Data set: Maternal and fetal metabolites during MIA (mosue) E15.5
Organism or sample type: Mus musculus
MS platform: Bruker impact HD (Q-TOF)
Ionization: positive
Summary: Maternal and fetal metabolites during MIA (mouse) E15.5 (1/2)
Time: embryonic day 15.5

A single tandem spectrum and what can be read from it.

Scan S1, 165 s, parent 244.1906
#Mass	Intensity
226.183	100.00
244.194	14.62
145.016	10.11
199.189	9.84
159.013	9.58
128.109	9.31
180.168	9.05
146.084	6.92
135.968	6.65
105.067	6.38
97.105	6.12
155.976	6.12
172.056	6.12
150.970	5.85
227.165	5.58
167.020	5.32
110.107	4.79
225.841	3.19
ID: Composition C13H26NO3+; not identified further.
